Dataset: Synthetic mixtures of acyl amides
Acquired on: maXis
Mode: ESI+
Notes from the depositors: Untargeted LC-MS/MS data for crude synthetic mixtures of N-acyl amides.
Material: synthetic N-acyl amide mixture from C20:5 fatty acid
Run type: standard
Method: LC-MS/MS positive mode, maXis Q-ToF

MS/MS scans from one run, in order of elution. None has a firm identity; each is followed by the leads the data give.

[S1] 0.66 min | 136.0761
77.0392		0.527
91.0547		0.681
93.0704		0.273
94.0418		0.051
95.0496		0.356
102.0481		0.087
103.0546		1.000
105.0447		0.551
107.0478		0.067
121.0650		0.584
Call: Ion formula C8H10NO+; adduct and structure open. May be an in-source fragment.

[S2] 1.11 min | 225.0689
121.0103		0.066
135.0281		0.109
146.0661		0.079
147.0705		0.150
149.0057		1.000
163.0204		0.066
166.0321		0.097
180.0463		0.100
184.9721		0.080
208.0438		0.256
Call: Best ion formula, uncertain: C10H13N2O2S+. This spectrum alone may not be enough to confirm it.

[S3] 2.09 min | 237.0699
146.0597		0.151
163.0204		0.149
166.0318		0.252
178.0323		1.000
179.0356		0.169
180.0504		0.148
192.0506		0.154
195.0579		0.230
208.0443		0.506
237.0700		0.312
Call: Best ion formula, uncertain: C11H13N2O2S+. This spectrum alone may not be enough to confirm it.

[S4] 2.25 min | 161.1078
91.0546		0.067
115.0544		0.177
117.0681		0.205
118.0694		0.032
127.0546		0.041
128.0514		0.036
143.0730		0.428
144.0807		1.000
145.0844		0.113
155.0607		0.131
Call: Likely Tryptamine, NCCc1c[nH]c2ccccc12 (C10H12N2, [M+H]+). Likely class: Indoles and derivatives.
Possible structures for C10H12N2 [M+H]+ (probability): Tryptamine, NCCc1c[nH]c2ccccc12 (0.83); none of these (0.17)

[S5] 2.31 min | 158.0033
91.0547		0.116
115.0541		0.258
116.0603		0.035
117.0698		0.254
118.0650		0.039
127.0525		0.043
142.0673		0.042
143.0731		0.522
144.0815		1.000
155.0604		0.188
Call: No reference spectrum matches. No confident formula.

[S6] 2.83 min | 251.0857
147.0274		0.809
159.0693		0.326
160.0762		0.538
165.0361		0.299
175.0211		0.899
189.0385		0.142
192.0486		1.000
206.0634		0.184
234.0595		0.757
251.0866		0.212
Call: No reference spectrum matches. No confident formula. Precursor loses NH3 to 234.0595, CH3NO to 206.0634.

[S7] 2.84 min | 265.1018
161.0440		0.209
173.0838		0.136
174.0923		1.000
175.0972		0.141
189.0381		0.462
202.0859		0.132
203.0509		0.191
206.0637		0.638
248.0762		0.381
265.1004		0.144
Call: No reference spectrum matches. Formula candidates: C13H17N2O2S+ (46% of fragment height). If right, neutral C13H16N2O2S, [M+H]+. Precursor loses NH3 to 248.0762.

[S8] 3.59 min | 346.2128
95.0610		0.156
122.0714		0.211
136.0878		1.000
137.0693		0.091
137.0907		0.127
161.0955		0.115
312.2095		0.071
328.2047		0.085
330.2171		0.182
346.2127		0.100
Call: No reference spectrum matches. Formula candidates: C19H28N3O3+ (58% of fragment height). If right, neutral C19H27N3O3, [M+H]+. By mass alone: 122.0714 C6H8N3+, 95.0610 C5H7N2+.

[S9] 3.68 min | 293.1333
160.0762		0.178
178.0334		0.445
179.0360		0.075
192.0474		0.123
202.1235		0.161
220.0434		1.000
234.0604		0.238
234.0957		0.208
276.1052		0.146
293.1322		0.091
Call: Probably not a sample metabolite as such: calcium adduct ion, CaC11H27NO3S+.

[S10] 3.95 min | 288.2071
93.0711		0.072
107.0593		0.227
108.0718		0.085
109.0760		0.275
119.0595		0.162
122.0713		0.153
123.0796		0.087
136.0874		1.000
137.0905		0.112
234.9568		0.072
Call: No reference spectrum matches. Formula candidates: C17H26N3O+ (49% of fragment height). By mass alone: 136.0874 C7H10N3+, 122.0713 C6H8N3+, 109.0760 C6H9N2+.

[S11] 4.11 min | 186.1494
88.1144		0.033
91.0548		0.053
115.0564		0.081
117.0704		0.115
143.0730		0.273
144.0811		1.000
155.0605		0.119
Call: Best ion formula, uncertain: C10H20NO2+. Much of the strong signal is not assigned to this ion.

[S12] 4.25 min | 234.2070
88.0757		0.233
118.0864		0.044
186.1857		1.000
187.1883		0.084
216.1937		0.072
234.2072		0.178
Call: [M+H]+ of C12H27NO3; best candidate, uncertain: N,N-bis(2-hydroxyethyl)octan-1-amine oxide, CCCCCCCC[N+]([O-])(CCO)CCO.
Possible structures for C12H27NO3 [M+H]+ (probability): N,N-bis(2-hydroxyethyl)octan-1-amine oxide, CCCCCCCC[N+]([O-])(CCO)CCO (0.54); CCCCC(CC)C[N+]([O-])(CCO)CCO (in silico) (0.04); none of these (0.42)

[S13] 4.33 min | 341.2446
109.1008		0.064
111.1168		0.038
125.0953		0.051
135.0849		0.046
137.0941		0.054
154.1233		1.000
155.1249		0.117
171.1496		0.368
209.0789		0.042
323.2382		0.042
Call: C18H33N2O4+; most likely C18H32N2O4 as [M+H]+. No structure assigned.

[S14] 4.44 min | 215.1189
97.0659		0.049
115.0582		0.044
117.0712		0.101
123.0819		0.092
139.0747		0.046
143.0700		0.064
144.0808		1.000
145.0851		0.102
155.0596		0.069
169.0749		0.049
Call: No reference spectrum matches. Formula candidates: C13H15N2O+ (30% of fragment height). By mass alone: 144.0808 C10H10N+.

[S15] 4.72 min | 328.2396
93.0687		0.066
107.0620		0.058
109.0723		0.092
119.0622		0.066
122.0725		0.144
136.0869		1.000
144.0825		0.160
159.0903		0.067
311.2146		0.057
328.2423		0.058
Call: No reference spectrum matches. Formula candidates: C20H30N3O+ (41% of fragment height). If right, neutral C20H29N3O, [M+H]+. By mass alone: 136.0869 C7H10N3+.

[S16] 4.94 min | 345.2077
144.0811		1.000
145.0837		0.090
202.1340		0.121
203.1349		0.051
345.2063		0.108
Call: Best ion formula, uncertain: C22H25N4+.

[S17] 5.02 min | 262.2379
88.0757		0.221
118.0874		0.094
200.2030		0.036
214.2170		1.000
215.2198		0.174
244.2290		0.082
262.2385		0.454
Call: C14H32NO3+; most likely C14H31NO3 as [M+H]+. No structure assigned.
Possible structures for C14H31NO3 [M+H]+ (probability): N,N-bis(2-hydroxyethyl)decan-1-amine oxide, CCCCCCCCCC[N+]([O-])(CCO)CCO (0.35); none of these (0.65)

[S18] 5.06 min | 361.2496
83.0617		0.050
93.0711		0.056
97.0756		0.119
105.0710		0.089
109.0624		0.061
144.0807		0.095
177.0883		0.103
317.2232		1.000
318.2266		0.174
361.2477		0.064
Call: Best ion formula, uncertain: C21H33N2O3+.

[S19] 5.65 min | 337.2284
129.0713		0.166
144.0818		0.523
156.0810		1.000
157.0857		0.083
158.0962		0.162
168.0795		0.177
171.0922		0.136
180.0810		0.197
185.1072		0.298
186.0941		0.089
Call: Best ion formula, uncertain: C22H29N2O+. This scan alone may not settle the call.

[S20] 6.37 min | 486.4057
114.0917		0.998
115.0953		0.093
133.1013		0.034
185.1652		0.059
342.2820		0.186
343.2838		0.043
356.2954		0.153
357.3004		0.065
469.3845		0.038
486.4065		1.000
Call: C30H52N3O2+; most likely C30H51N3O2 as [M+H]+. No structure assigned.
Possible structures for C30H51N3O2 [M+H]+ (probability): CCC=CCC=CCC=CCC=CCC=CCCCC(=O)NCCCCNCCCNC(=O)CC (in silico) (0.17); none of these (0.83)

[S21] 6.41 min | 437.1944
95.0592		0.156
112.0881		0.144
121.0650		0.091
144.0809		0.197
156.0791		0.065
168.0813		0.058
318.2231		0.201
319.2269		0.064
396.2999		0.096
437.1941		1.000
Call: Ion formula C24H30NaO6+; adduct and structure open. This ion alone may not settle the call.

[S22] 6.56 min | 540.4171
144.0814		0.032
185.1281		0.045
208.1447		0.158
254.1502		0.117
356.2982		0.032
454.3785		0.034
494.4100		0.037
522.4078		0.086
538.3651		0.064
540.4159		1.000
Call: Best ion formula, uncertain: C33H54N3O3+.

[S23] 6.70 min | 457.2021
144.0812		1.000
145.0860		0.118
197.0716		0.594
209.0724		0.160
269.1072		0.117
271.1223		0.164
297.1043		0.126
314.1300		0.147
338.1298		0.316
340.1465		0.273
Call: Best ion formula, uncertain: C30H25N4O+.

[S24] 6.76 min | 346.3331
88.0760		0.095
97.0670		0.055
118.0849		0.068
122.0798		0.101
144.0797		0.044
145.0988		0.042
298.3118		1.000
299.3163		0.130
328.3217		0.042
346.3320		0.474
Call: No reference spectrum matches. Formula candidates: C20H44NO3+ (40% of fragment height). If right, neutral C20H43NO3, [M+H]+. By mass alone: 88.0760 C4H10NO+.

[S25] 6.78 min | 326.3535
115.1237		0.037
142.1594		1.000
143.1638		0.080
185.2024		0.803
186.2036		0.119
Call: C20H44N3+; most likely C20H43N3 as [M+H]+. No structure assigned.

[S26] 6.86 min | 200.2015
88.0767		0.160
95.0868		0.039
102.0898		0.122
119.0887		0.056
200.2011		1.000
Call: Ion formula C12H26NO+; adduct and structure open. This scan alone may not settle the call.

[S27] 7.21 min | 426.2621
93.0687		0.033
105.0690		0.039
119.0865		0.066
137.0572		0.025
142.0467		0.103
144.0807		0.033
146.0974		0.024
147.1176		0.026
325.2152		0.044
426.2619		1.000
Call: Ion formula C24H37NNaO4+; adduct and structure open. Likely class: Carboxylic acids and derivatives. This ion alone may not settle the call.

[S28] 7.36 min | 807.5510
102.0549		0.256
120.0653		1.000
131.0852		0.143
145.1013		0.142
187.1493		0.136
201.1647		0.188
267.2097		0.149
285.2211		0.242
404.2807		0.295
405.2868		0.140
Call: Best ion formula, uncertain: C48H75N2O8+. This ion alone may not settle the call.

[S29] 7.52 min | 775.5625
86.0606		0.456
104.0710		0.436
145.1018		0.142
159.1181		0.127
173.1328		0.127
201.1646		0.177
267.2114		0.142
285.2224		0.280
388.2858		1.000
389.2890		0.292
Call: Best ion formula, uncertain: C48H75N2O6+. This ion alone may not settle the call.

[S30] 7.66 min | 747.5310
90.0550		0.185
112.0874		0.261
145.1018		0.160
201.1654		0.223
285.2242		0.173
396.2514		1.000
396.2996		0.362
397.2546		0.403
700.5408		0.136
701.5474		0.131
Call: A weak lead: FA 20:5 amide of alanine, C23H35NO3, [2M+H]+. This ion alone may not settle the call.

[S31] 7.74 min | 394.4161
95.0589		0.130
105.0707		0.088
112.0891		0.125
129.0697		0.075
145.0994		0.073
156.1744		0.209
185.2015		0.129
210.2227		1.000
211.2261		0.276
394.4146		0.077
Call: C25H52N3+; most likely C25H51N3 as [M+H]+. No structure assigned. This scan alone may not settle the call.

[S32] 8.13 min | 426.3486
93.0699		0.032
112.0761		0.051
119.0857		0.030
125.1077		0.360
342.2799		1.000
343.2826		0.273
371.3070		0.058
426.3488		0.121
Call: Best ion formula, uncertain: C27H44N3O+.

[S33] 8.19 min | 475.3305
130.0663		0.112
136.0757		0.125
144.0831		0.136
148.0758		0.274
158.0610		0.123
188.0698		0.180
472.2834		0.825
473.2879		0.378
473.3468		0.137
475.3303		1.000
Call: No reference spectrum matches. No confident formula.

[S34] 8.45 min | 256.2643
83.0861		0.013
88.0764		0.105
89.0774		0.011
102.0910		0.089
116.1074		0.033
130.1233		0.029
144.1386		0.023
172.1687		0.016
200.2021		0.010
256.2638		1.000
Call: Likely Palmitamide, CCCCCCCCCCCCCCCC(N)=O or a close isomer (C16H33NO, [M+H]+). Likely class: Fatty Acyls.
Possible structures for C16H33NO [M+H]+ (probability): Palmitamide, CCCCCCCCCCCCCCCC(N)=O (0.75); none of these (0.25)
